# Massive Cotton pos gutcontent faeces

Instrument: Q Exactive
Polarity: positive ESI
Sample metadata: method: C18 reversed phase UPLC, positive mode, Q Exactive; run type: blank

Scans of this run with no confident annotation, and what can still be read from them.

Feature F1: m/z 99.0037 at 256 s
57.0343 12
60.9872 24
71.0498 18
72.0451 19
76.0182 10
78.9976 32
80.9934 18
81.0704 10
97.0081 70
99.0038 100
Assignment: Losses from the precursor: H2O to 80.9934, HF to 78.9976.

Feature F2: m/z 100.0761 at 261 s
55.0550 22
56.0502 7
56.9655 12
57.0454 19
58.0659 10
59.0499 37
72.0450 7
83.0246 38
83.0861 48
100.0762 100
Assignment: Best ion formula, uncertain: C5H10NO+.

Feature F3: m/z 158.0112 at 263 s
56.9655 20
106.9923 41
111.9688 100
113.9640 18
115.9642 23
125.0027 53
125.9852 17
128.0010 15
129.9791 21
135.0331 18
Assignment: Reads as inorganic or metal-containing ion.

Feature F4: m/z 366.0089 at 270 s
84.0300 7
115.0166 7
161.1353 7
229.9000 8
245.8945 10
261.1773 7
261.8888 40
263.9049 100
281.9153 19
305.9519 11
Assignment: Reads as inorganic or metal-containing ion.

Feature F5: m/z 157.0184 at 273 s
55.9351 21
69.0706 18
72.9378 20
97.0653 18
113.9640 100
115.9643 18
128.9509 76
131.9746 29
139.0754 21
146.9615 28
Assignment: Likely iron adduct ion: FeC5H11NO+.

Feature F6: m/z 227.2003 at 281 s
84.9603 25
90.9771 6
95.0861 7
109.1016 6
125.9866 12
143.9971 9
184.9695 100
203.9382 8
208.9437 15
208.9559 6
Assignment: Best ion formula, uncertain: C14H27O2+. This spectrum alone may not be enough to confirm it. Much of the strong signal is not assigned to this ion.

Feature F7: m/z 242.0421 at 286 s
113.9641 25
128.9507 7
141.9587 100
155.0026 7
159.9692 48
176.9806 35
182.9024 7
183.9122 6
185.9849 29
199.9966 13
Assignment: Reads as inorganic or metal-containing ion.

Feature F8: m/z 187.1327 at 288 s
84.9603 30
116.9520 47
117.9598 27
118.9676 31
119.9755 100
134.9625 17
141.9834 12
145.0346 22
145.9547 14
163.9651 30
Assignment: Best ion formula, uncertain: C10H19O3+. This spectrum alone may not be enough to confirm it. Much of the strong signal is not assigned to this ion.
